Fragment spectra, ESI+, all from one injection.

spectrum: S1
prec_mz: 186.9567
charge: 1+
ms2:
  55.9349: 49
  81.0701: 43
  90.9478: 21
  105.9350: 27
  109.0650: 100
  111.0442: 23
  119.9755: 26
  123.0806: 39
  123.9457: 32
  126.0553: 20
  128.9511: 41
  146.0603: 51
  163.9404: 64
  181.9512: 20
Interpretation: Reads as inorganic or metal-containing ion. Estimated probability 0.80. Retention 1.2 min.

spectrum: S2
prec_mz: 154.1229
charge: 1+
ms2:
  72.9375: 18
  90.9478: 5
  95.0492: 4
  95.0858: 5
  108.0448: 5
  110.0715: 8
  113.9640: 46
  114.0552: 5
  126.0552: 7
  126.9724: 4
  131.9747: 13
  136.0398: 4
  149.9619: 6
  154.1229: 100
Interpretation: Ion formula C9H16NO+; adduct and structure open. This scan alone may not settle the call. Retention 1.0 min.

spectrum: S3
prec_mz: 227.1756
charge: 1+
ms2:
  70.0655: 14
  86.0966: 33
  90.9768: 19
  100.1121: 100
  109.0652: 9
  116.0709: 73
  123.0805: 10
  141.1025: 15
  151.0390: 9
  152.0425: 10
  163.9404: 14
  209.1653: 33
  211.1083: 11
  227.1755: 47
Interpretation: Likely formula C12H22N2O2 ([M+H]+, ion C12H23N2O2+). Estimated probability 0.83. Retention 1.2 min.
Peak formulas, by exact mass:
- 227.1755 C12H23N2O2+ (precursor)
- 209.1653 C12H21N2O+ loss of H2O
- 141.1025 C7H13N2O+ loss of C5H10O
- 123.0805 C8H11O+ loss of C4H12N2O
- 116.0709 C5H10NO2+ loss of C7H13N
- 109.0652 C7H9O+ loss of C5H14N2O
- 100.1121 C6H14N+ loss of C6H9NO2
- 86.0966 C5H12N+ loss of C7H11NO2
- 70.0655 C4H8N+ loss of C8H15NO2
Candidates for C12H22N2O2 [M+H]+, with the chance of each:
- 1,8-diazacyclotetradecane-2,7-dione, O=C1CCCCC(=O)NCCCCCCN1 (6%)
- Cyclo(L-leucyl-leucyl), CC(C)CC1NC(=O)C(CC(C)C)NC1=O (5%)
- other (89%)

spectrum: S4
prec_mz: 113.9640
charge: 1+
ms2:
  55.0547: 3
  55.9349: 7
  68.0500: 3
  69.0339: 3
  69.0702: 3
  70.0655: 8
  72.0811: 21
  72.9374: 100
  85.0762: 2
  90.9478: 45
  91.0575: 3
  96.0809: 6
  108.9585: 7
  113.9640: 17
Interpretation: Reads as iron adduct ion (FeC2H4NO+). Estimated probability 0.97. Retention 0.9 min.

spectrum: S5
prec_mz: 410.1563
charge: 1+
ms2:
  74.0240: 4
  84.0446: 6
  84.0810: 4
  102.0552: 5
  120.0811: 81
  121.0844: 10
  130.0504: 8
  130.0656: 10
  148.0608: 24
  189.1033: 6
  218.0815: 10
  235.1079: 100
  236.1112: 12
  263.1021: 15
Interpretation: Tentatively Asp-Phe-Glu, NC(CC(=O)O)C(=O)NC(Cc1ccccc1)C(=O)NC(CCC(=O)O)C(=O)O or a related isomer (C18H23N3O8, [M+H]+). Estimated probability 0.62. Retention 1.2 min.
Peak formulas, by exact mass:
- 263.1021 C13H15N2O4+ loss of C5H9NO4
- 235.1079 C12H15N2O3+ loss of C6H9NO5
- 218.0815 C12H12NO3+ loss of C6H12N2O5
- 189.1033 C11H13N2O+
- 148.0608 C5H10NO4+
- 130.0656 C9H8N+
- 130.0504 C5H8NO3+
- 120.0811 C8H10N+
- 102.0552 C4H8NO2+
- 84.0810 C5H10N+
- 84.0446 C4H6NO+
Candidates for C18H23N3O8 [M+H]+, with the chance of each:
- Asp-Phe-Glu, NC(CC(=O)O)C(=O)NC(Cc1ccccc1)C(=O)NC(CCC(=O)O)C(=O)O (62%)
- Phe-Asp-Glu, NC(Cc1ccccc1)C(=O)NC(CC(=O)O)C(=O)NC(CCC(=O)O)C(=O)O (8%)
- other (30%)

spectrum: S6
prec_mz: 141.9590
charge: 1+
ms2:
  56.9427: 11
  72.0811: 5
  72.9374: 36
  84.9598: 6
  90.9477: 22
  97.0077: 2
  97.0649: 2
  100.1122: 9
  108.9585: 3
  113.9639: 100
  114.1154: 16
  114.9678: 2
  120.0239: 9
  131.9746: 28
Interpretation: Reads as inorganic or metal-containing ion. Estimated probability 0.80. Retention 1.3 min.

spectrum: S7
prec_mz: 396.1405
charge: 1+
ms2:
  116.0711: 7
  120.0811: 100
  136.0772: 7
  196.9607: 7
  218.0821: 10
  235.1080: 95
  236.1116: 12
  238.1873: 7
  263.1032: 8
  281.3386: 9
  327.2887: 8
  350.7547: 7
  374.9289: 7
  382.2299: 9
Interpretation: Ion formula probably C17H22N3O8+. Estimated probability 0.60. Retention 1.1 min.
Peak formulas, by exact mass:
- 263.1032 C13H15N2O4+ loss of C4H7NO4
- 235.1080 C12H15N2O3+ loss of C5H7NO5
- 218.0821 C12H12NO3+ loss of C5H10N2O5
- 120.0811 C8H10N+
- 116.0711 C5H10NO2+
Candidates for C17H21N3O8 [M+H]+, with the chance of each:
- Asp-Phe-Asp, NC(CC(=O)O)C(=O)NC(Cc1ccccc1)C(=O)NC(CC(=O)O)C(=O)O (14%)
- Phe-Asp-Asp, NC(Cc1ccccc1)C(=O)NC(CC(=O)O)C(=O)NC(CC(=O)O)C(=O)O (14%)
- O=C(O)CC(NC(=O)C(Cc1ccccc1)NC(=O)CNC(=O)CO)C(=O)O (in silico) (6%)
- other (66%)

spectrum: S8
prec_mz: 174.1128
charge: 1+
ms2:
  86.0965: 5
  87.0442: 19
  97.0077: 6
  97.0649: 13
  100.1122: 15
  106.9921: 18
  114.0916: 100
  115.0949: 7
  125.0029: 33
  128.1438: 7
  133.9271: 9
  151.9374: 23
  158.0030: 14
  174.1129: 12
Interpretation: Likely formula C8H15NO3 ([M+H]+, ion C8H16NO3+). Estimated probability 0.78. Retention 1.2 min.
Peak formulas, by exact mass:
- 174.1129 C8H16NO3+ (precursor)
- 114.0916 C6H12NO+ loss of C2H4O2
- 100.1122 C6H14N+ loss of C2H2O3
- 97.0649 C6H9O+ loss of C2H7NO2
- 87.0442 C4H7O2+ loss of C4H9NO
- 86.0965 C5H12N+ loss of C3H4O3
Candidates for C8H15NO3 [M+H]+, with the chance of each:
- 6-Acetamidohexanoic acid, CC(=O)NCCCCCC(=O)O (23%)
- CC(=O)CC(C)NC(C)C(=O)O (12%)
- other (65%)

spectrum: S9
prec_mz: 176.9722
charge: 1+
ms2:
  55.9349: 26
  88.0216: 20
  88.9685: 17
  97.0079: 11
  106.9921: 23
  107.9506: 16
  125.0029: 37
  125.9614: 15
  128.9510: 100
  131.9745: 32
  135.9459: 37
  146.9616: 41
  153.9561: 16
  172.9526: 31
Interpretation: Reads as inorganic or metal-containing ion. Estimated probability 0.80. Retention 0.8 min.

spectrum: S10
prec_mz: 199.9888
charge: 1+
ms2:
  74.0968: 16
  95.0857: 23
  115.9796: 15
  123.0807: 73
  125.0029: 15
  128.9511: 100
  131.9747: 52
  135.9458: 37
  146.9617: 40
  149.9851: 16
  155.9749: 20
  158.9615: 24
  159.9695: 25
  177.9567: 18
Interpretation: Reads as inorganic or metal-containing ion. Estimated probability 0.80. Retention 1.1 min.

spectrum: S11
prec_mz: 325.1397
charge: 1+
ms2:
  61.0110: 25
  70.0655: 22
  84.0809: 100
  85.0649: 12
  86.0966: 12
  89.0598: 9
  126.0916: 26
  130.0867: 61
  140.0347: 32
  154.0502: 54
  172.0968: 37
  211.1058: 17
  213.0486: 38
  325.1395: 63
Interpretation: Ion formula probably C15H21N2O6+. Estimated probability 0.51. Retention 0.9 min.
Peak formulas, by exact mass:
- 325.1395 C15H21N2O6+ (precursor)
- 172.0968 C8H14NO3+ loss of C7H7NO3
- 154.0502 C7H8NO3+ loss of C8H13NO3
- 140.0347 C6H6NO3+ loss of C9H15NO3
- 130.0867 C6H12NO2+ loss of C9H9NO4
- 126.0916 C7H12NO+ loss of C8H9NO5
- 89.0598 C4H9O2+
- 86.0966 C5H12N+
- 85.0649 C5H9O+
- 84.0809 C5H10N+
- 70.0655 C4H8N+

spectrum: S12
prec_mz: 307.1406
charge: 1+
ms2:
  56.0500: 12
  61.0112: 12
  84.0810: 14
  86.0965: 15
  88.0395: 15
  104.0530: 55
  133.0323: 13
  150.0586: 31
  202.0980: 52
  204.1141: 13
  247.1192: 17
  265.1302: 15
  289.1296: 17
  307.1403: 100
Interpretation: Ion formula probably C14H19N4O4+. This scan alone may not settle the call. Estimated probability 0.82. Retention 0.9 min.
Peak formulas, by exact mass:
- 307.1403 C14H19N4O4+ (precursor)
- 289.1296 C14H17N4O3+ loss of H2O
- 265.1302 C12H17N4O3+ loss of C2H2O
- 247.1192 C12H15N4O2+ loss of C2H4O2
- 204.1141 C11H14N3O+ loss of C3H5NO3
- 202.0980 C11H12N3O+ loss of C3H7NO3
- 88.0395 C3H6NO2+
- 86.0965 C5H12N+
- 84.0810 C5H10N+
- 56.0500 C3H6N+

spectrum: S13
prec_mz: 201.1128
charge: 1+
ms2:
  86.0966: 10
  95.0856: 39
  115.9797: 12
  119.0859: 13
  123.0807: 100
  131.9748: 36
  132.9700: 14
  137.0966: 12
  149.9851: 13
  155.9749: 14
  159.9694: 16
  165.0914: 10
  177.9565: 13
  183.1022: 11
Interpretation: Likely formula C10H16O4 ([M+H]+, ion C10H17O4+). Estimated probability 0.74. Retention 1.0 min.
Peak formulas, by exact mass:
- 183.1022 C10H15O3+ loss of H2O
- 165.0914 C10H13O2+ loss of 2 H2O
- 137.0966 C9H13O+ loss of CH2O2 + H2O
- 123.0807 C8H11O+ loss of C2H6O3
- 119.0859 C9H11+ loss of CH6O4
- 95.0856 C7H11+ loss of C3H6O4

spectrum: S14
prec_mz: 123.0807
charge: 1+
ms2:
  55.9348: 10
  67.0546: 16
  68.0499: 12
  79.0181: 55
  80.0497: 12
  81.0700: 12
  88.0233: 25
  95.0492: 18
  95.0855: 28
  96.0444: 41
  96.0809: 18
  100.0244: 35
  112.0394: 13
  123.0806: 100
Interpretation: Ion formula C8H11O+; adduct and structure open. Possibly formed in the source. Retention 1.1 min.

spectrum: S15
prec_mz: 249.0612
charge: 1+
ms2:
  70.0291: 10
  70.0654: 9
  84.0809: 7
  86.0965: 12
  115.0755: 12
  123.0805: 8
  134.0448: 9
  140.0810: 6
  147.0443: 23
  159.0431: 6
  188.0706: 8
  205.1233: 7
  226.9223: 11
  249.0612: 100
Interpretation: Low-mass fragments fit 115.0755 C6H11O2+, 70.0654 C4H8N+, 70.0291 C3H4NO+. Commonly read as 70.0654 (proline immonium), though other structures fit. Formula: undetermined. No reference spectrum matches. Retention 1.0 min.

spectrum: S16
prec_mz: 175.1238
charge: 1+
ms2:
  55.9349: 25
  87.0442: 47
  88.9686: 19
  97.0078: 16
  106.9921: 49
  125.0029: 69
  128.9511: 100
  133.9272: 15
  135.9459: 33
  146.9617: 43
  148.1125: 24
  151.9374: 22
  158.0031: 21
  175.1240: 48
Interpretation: Ion formula C11H15N2+; adduct and structure open. Possibly formed in the source. Some main peaks are unassigned, so the spectrum may be mixed. Retention 0.8 min.

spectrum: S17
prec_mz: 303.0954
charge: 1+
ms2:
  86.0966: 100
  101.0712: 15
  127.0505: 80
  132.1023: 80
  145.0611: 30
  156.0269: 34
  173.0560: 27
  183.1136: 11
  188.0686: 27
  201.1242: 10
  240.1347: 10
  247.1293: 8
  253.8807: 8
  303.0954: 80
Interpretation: Tentatively Asp-Phe, NC(CC(=O)O)C(=O)NC(Cc1ccccc1)C(=O)O or a related isomer (C13H16N2O5, [M+Na]+). Estimated probability 0.65. Retention 1.2 min.
Peak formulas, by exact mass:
- 303.0954 C13H16N2NaO5+ (precursor)
- 188.0686 C9H11NNaO2+ loss of C4H5NO3
- 183.1136 C9H15N2O2+ loss of C4HNaO3
- 173.0560 C6H9N2O4+ loss of C7H7NaO
- 156.0269 C4H7NNaO4+ loss of C9H9NO
- 145.0611 C5H9N2O3+ loss of C8H7NaO2
- 127.0505 C5H7N2O2+ loss of C8H9NaO3
- 101.0712 C4H9N2O+
- 86.0966 C5H12N+
Candidates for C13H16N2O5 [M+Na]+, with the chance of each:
- Asp-Phe, NC(CC(=O)O)C(=O)NC(Cc1ccccc1)C(=O)O (65%)
- H-phe-asp-oh, NC(Cc1ccccc1)C(=O)NC(CC(=O)O)C(=O)O (4%)
- other (31%)

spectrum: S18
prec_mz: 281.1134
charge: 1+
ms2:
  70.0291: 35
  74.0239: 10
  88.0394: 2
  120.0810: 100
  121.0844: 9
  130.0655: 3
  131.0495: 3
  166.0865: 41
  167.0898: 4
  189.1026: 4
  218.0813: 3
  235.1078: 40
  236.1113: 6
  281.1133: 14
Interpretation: [M+H]+ of C13H16N2O5; best candidate, uncertain: beta-aspartyl-phenylalanine, NC(CC(=O)NC(Cc1ccccc1)C(=O)O)C(=O)O. Estimated probability 0.62. Retention 1.2 min.
Peak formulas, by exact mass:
- 281.1133 C13H17N2O5+ (precursor)
- 235.1078 C12H15N2O3+ loss of CH2O2
- 189.1026 C11H13N2O+ loss of C2H4O4
- 166.0865 C9H12NO2+ loss of C4H5NO3
- 120.0810 C8H10N+ loss of C5H7NO5
- 74.0239 C2H4NO2+
- 70.0291 C3H4NO+
Candidates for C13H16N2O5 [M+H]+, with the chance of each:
- beta-aspartyl-phenylalanine, NC(CC(=O)NC(Cc1ccccc1)C(=O)O)C(=O)O (62%)
- Asp-Phe, NC(CC(=O)O)C(=O)NC(Cc1ccccc1)C(=O)O (5%)
- other (33%)

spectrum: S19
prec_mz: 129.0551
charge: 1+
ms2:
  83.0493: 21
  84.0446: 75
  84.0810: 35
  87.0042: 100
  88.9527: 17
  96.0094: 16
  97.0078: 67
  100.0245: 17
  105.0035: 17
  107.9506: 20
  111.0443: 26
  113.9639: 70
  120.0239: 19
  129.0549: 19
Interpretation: Neutral losses: H2O to 111.0443, CH2O2 to 83.0493. Low-mass fragments fit 111.0443 C6H7O2+, 84.0446 C4H6NO+, 83.0493 C5H7O+. Commonly read as 84.0446 (glutamate or glutamine fragment), though other structures fit. Formula: undetermined. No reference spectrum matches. Retention 0.9 min.

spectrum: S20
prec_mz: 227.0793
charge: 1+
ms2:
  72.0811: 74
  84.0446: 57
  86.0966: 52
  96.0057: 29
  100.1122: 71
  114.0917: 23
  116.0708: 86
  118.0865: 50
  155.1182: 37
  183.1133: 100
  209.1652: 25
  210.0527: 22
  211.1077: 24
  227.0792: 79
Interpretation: Ion formula probably C11H12N2NaO2+. This scan alone may not settle the call. Retention 1.0 min.

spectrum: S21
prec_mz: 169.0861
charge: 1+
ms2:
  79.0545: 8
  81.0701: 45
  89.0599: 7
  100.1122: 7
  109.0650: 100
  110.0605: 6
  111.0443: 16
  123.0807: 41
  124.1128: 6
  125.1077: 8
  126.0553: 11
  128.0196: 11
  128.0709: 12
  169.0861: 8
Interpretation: Likely formula C9H12O3 ([M+H]+, ion C9H13O3+). Estimated probability 0.82. Retention 1.1 min.
Peak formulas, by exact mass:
- 169.0861 C9H13O3+ (precursor)
- 123.0807 C8H11O+ loss of CH2O2
- 111.0443 C6H7O2+ loss of C3H6O
- 109.0650 C7H9O+ loss of C2H4O2
- 89.0599 C4H9O2+ loss of C5H4O
- 81.0701 C6H9+ loss of C3H4O3
- 79.0545 C6H7+ loss of C3H6O3
Candidates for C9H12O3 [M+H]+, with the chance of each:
- 3-methyl-2-(3-oxobutyl)-2H-furan-5-one, CC(=O)CCC1OC(=O)C=C1C (9%)
- 3,5-dimethyl-5-(2-oxopropyl)furan-2-one, CC(=O)CC1(C)C=C(C)C(=O)O1 (5%)
- CC(=O)CCC1=C(C)COC1=O (in silico) (4%)
- other (82%)

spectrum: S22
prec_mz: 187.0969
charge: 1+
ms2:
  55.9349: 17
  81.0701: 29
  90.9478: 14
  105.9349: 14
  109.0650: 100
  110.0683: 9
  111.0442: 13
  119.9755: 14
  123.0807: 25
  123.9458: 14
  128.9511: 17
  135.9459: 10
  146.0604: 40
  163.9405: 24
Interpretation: Likely formula C9H14O4 ([M+H]+, ion C9H15O4+). This scan alone may not settle the call. Estimated probability 0.87. Retention 1.2 min.
Peak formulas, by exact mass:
- 123.0807 C8H11O+ loss of CH2O2 + H2O
- 111.0442 C6H7O2+ loss of C3H8O2
- 109.0650 C7H9O+ loss of C2H6O3
- 81.0701 C6H9+ loss of C3H6O4

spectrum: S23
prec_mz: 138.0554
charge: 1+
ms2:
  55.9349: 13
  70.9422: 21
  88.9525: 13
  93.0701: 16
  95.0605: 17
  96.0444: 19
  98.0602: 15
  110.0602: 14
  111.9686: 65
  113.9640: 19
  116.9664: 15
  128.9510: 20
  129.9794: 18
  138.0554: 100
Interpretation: Ion formula probably C7H8NO2+. This scan alone may not settle the call. Retention 1.1 min.

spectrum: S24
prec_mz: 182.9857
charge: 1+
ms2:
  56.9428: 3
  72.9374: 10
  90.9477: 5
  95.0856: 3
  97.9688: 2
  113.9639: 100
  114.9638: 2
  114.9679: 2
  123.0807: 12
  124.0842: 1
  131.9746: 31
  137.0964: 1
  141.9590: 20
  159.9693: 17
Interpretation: Reads as inorganic or metal-containing ion. Estimated probability 0.80. Retention 1.0 min.

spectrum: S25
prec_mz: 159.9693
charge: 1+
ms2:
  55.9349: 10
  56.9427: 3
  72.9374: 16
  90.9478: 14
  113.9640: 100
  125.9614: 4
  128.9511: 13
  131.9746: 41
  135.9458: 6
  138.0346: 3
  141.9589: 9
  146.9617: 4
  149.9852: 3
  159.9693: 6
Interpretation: Reads as inorganic or metal-containing ion. Estimated probability 0.80. Retention 0.9 min.

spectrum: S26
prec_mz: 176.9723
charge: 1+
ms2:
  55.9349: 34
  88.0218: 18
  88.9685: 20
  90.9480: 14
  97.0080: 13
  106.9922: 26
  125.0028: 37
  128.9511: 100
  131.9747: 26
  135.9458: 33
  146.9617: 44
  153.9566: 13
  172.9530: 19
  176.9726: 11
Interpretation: Reads as inorganic or metal-containing ion. Estimated probability 0.80. Retention 1.2 min.

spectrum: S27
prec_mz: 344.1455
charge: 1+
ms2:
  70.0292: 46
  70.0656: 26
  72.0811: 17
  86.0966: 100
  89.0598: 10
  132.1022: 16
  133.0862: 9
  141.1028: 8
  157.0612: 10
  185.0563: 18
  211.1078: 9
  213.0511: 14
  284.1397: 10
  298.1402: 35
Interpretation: Likely formula C14H21N3O7 ([M+H]+, ion C14H22N3O7+). This scan alone may not settle the call. Estimated probability 0.78. Retention 1.1 min.
Peak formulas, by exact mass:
- 298.1402 C13H20N3O5+ loss of CH2O2
- 213.0511 C8H9N2O5+ loss of C6H13NO2
- 211.1078 C10H15N2O3+ loss of C4H7NO4
- 185.0563 C7H9N2O4+ loss of C7H13NO3
- 157.0612 C6H9N2O3+ loss of C8H13NO4
- 141.1028 C7H13N2O+
- 133.0862 C6H13O3+
- 132.1022 C6H14NO2+
- 89.0598 C4H9O2+
- 86.0966 C5H12N+
- 72.0811 C4H10N+
- 70.0656 C4H8N+
- 70.0292 C3H4NO+

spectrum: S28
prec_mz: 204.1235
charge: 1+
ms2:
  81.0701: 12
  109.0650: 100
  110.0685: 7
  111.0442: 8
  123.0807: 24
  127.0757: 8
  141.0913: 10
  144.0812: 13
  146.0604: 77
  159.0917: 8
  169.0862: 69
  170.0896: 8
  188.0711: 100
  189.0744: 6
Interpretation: Likely formula C9H14O4 ([M+NH4]+, ion C9H18NO4+). Estimated probability 0.99. Retention 1.2 min.
Peak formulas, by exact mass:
- 169.0862 C9H13O3+ loss of H2O + NH3
- 141.0913 C8H13O2+ loss of CH5NO2
- 127.0757 C7H11O2+ loss of C2H7NO2
- 123.0807 C8H11O+ loss of CH7NO3
- 111.0442 C6H7O2+ loss of C3H11NO2
- 109.0650 C7H9O+ loss of C2H9NO3
- 81.0701 C6H9+ loss of C3H9NO4

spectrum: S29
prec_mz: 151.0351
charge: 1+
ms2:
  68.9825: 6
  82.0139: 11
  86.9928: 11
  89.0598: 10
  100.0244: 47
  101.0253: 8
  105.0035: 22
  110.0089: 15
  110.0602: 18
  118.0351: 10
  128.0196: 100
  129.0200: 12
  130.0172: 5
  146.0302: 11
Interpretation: Reads as magnesium adduct ion (MgC5H7N2O2+). Estimated probability 0.79. Retention 1.3 min.

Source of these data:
Organism: Mus musculus
Mass spectrometer: Q Exactive
Sample: material: feces; treatment: mono-colonized with Bacteroides salanitronis
Title: Mono-Colonized GF Reporter Mice
Tags: Germ-free, Mouse
